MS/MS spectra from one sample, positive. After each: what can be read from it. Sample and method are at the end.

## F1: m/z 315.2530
301.792 279
274.276 195
269.065 187
268.903 183
259.192 563 C14H27O4+ loss of C4H8
203.128 999 C10H19O4+
139.903 158
139.112 681 C9H15O+
135.865 185
129.063 178
121.102 357 C9H13+
93.071 210 C7H9+
81.071 367 C6H9+
69.071 409 C5H9+
Which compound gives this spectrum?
[M+H]+ of C18H34O4; best candidate, uncertain: Dibutyl sebacate, CCCCOC(=O)CCCCCCCCC(=O)OCCCC. Likely class: Fatty Acyls. Retention time: 106 s. Energy setting: 40.
Candidates for C18H34O4 [M+H]+, with the chance of each: Dibutyl sebacate, CCCCOC(=O)CCCCCCCCC(=O)OCCCC 66% | 1-O-butyl 10-O-(2-methylpropyl) decanedioate, CCCCOC(=O)CCCCCCCCC(=O)OCC(C)C 4% | something else 30%

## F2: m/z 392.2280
301.807 31
182.942 23
149.024 60 C8H5O3+
113.060 999 C6H9O2+
69.035 131 C4H5O+
67.045 22
Best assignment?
[M+NH4]+ of C18H30O8; a weak lead is C=C(C)C(=O)OCCOCCOCCOCCOCCOC(=O)C(=C)C or something close to it. Retention time: 107 s. Energy setting: 40.
Candidates for C18H30O8 [M+NH4]+, with the chance of each: C=C(C)C(=O)OCCOCCOCCOCCOCCOC(=O)C(=C)C 37% | something else 63%

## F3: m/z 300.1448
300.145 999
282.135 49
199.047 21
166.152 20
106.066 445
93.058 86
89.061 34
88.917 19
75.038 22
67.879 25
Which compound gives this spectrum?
Neutral losses: H2O to 282.135. Ranked ion formulas (unconfirmed): C14H22NO6+ (score 0.74, explains 65%). If right, neutral C14H21NO6, [M+H]+. Under C14H22NO6+: peaks explained: 282.135 C14H20NO5+, 106.066 C7H8N+, 89.061 C4H9O2+. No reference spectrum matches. Retention time: 108 s. Energy setting: 40.

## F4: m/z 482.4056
301.813 232
301.775 276
286.892 142
283.176 546
138.153 138
133.087 499
101.866 153
89.060 999
57.071 168 C4H9+
Best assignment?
Ion C25H56NO7+, likely [M+NH4]+ of C25H52O7; structure open. Likely class: Organooxygen compounds. Retention time: 109 s. Energy setting: 40.
Candidates for C25H52O7 [M+NH4]+, with the chance of each: CCCCCCCCCCCCCOCCOCCOCCOCCOCCOCCO 28% | CCCCCCCCCCCC(C)OCCOCCOCCOCCOCCOCCO (in silico) 6% | something else 66%

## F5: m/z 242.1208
242.121 999 C12H20NO2S+ (precursor)
196.079 69
106.066 599 C7H8N+
96.995 40
61.947 37
51.988 37
What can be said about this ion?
Ion C12H20NO2S+, likely [M+H]+ of C12H19NO2S; structure open. Likely class: Benzene and substituted derivatives. This scan alone may not settle the call. Retention time: 109 s. Energy setting: 40.

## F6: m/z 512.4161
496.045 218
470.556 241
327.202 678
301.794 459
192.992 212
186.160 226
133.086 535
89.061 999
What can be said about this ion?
Tentative composition C26H58NO8+. This scan alone may not settle the call. Retention time: 109 s. Energy setting: 40.

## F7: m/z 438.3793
375.179 197
301.781 439
239.150 999 C10H23O6+
224.223 180
133.087 442
114.949 188
102.128 222
99.071 224
89.061 857
66.045 179
53.955 167
Identity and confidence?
Composition C23H52NO6+; not identified further. Likely class: Organooxygen compounds. This scan alone may not settle the call. Retention time: 109 s. Energy setting: 40.

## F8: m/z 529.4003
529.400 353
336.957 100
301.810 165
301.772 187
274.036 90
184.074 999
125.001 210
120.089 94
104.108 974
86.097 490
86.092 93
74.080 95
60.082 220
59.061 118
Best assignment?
Small ions: 104.108 C5H14NO+, 86.097 C5H12N+, 59.061 C2H7N2+. Often a marker: 104.108 (choline); isomers are possible. Ranked ion formulas (unconfirmed): C32H53N2O4+ (score 0.37, explains 48%). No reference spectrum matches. Retention time: 109 s. Energy setting: 40.

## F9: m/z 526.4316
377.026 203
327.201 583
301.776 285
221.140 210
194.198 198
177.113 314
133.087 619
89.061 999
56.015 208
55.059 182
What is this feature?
Ion C27H60NO8+, likely [M+NH4]+ of C27H56O8; structure open. This scan alone may not settle the call. Retention time: 110 s. Energy setting: 40.
Candidates for C27H56O8 [M+NH4]+, with the chance of each: CCCCCCCCCCCCCOCCOCCOCCOCCOCCOCCOCCO 21% | CCCCCCCCCCCC(C)OCCOCCOCCOCCOCCOCCOCCO (in silico) 5% | something else 74%

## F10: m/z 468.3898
301.802 179
292.190 125
283.176 629 C12H27O7+
269.155 132
228.904 151
152.931 116
133.087 451
89.060 999
87.991 108
What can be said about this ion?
Ion C24H54NO7+, likely [M+NH4]+ of C24H50O7; structure open. Likely class: Organooxygen compounds. Retention time: 110 s. Energy setting: 40.
Candidates for C24H50O7 [M+NH4]+, with the chance of each: Hexaethylene glycol monododecyl ether, CCCCCCCCCCCCOCCOCCOCCOCCOCCOCCO 14% | CCCCCCCCCCC(C)OCCOCCOCCOCCOCCOCCO (in silico) 10% | CC(C)CC(C)CC(CC(C)C)OCCOCCOCCOCCOCCOCCO 5% | something else 71%

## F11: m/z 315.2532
301.813 284
259.191 471 C14H27O4+ loss of C4H8
203.129 999 C10H19O4+
185.118 282 C10H17O3+
139.112 701 C9H15O+
121.102 694 C9H13+
97.103 383 C7H13+
93.071 288 C7H9+
81.071 305 C6H9+
69.071 515 C5H9+
51.973 207
Identity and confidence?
[M+H]+ of C18H34O4; best candidate, uncertain: Dibutyl sebacate, CCCCOC(=O)CCCCCCCCC(=O)OCCCC. Likely class: Fatty Acyls. Retention time: 110 s. Energy setting: 40.
Candidates for C18H34O4 [M+H]+, with the chance of each: Dibutyl sebacate, CCCCOC(=O)CCCCCCCCC(=O)OCCCC 68% | 1-O-butyl 10-O-(2-methylpropyl) decanedioate, CCCCOC(=O)CCCCCCCCC(=O)OCC(C)C 4% | something else 28%

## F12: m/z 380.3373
365.416 234
304.719 253
301.808 234
227.003 194
195.123 851 C8H19O5+
159.084 229
135.835 186
133.086 289
89.061 999
Best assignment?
Likely 3,6,9,12-Tetraoxatetracosan-1-ol, CCCCCCCCCCCCOCCOCCOCCOCCO or a close isomer (C20H42O5, [M+NH4]+). Retention time: 111 s. Energy setting: 40.
Candidates for C20H42O5 [M+NH4]+, with the chance of each: 3,6,9,12-Tetraoxatetracosan-1-ol, CCCCCCCCCCCCOCCOCCOCCOCCO 77% | something else 23%

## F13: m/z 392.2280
301.783 31
299.226 25
244.267 27
194.088 21
149.024 50 C8H5O3+
132.075 25
120.073 24
113.060 999 C6H9O2+
69.034 137 C4H5O+
Annotation?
[M+NH4]+ of C18H30O8; a weak lead is C=C(C)C(=O)OCCOCCOCCOCCOCCOC(=O)C(=C)C or something close to it. Retention time: 111 s. Energy setting: 40.
Candidates for C18H30O8 [M+NH4]+, with the chance of each: C=C(C)C(=O)OCCOCCOCCOCCOCCOC(=O)C(=C)C 37% | something else 63%

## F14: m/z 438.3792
332.103 200
301.797 372
265.319 154
239.150 999 C10H23O6+
198.979 157
133.086 403
102.129 171
89.061 879
86.020 174
83.879 143
57.071 182 C4H9+
Which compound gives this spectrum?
Ion C23H52NO6+, likely [M+NH4]+ of C23H48O6; structure open. Likely class: Organooxygen compounds. Retention time: 114 s. Energy setting: 40.
Candidates for C23H48O6 [M+NH4]+, with the chance of each: 2-[2-[2-[2-(2-tridecoxyethoxy)ethoxy]ethoxy]ethoxy]ethanol, CCCCCCCCCCCCCOCCOCCOCCOCCOCCO 41% | something else 59%

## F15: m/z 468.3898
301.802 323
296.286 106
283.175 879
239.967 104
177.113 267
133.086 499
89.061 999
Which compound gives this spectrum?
Ion C24H54NO7+, likely [M+NH4]+ of C24H50O7; structure open. Likely class: Organooxygen compounds. Retention time: 114 s. Energy setting: 40.
Candidates for C24H50O7 [M+NH4]+, with the chance of each: Hexaethylene glycol monododecyl ether, CCCCCCCCCCCCOCCOCCOCCOCCOCCOCCO 14% | CCCCCCCCCCC(C)OCCOCCOCCOCCOCCOCCO (in silico) 10% | CC(C)CC(C)CC(CC(C)C)OCCOCCOCCOCCOCCOCCO 5% | something else 71%

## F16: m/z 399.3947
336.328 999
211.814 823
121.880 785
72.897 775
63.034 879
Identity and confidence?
Tentative composition C24H51N2O2+. This scan alone may not settle the call. Some main peaks are unassigned, so the spectrum may be mixed. Retention time: 114 s. Energy setting: 40.

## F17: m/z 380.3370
353.654 226
301.819 237
301.780 363
195.123 999 C8H19O5+
171.146 328
141.992 207
133.087 357
107.968 261
89.060 927
57.071 221 C4H9+
53.912 224
Identity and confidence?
Likely 3,6,9,12-Tetraoxatetracosan-1-ol, CCCCCCCCCCCCOCCOCCOCCOCCO or a close isomer (C20H42O5, [M+NH4]+). Likely class: Organooxygen compounds. Retention time: 115 s. Energy setting: 40.
Candidates for C20H42O5 [M+NH4]+, with the chance of each: 3,6,9,12-Tetraoxatetracosan-1-ol, CCCCCCCCCCCCOCCOCCOCCOCCO 81% | something else 19%

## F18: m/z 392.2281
301.791 36
226.220 23
196.919 21
149.024 26
113.060 999 C6H9O2+
76.078 20
69.051 21
69.035 124 C4H5O+
Identity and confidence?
[M+NH4]+ of C18H30O8; a weak lead is C=C(C)C(=O)OCCOCCOCCOCCOCCOC(=O)C(=C)C or something close to it. Retention time: 116 s. Energy setting: 40.
Candidates for C18H30O8 [M+NH4]+, with the chance of each: C=C(C)C(=O)OCCOCCOCCOCCOCCOC(=O)C(=C)C 37% | something else 63%

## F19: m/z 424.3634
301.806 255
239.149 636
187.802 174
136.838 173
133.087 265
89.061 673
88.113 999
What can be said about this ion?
Tentative composition C22H50NO6+. Likely class: Organooxygen compounds. This scan alone may not settle the call. Retention time: 116 s. Energy setting: 40.

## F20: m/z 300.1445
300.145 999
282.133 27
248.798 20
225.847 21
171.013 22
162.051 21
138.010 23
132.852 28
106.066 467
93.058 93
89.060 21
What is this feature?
Ranked ion formulas (unconfirmed): C14H22NO6+ (score 0.88, explains 52%). If right, neutral C14H21NO6, [M+H]+. Under C14H22NO6+: peaks explained: 106.066 C7H8N+, 89.060 C4H9O2+. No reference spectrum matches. Retention time: 117 s. Energy setting: 40.

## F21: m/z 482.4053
465.378 182
301.795 366
283.176 803 C12H27O7+
177.113 159
133.087 464
89.061 999
71.086 146 C5H11+
57.071 123 C4H9+
Identity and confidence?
Ion C25H56NO7+, likely [M+NH4]+ of C25H52O7; structure open. Likely class: Organooxygen compounds. Retention time: 117 s. Energy setting: 40.
Candidates for C25H52O7 [M+NH4]+, with the chance of each: CCCCCCCCCCCCCOCCOCCOCCOCCOCCOCCO 28% | CCCCCCCCCCCC(C)OCCOCCOCCOCCOCCOCCO (in silico) 6% | something else 66%

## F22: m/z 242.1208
242.121 999 C12H20NO2S+ (precursor)
223.154 44
214.091 50 C10H16NO2S+ loss of C2H4
106.066 772 C7H8N+
93.058 71
Annotation?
Ion C12H20NO2S+, likely [M+H]+ of C12H19NO2S; structure open. Likely class: Benzene and substituted derivatives. This scan alone may not settle the call. Retention time: 118 s. Energy setting: 40.

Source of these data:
Acquired on: Thermo Q Exactive HF hybrid Orbitrap
This injection: run type: blank
Data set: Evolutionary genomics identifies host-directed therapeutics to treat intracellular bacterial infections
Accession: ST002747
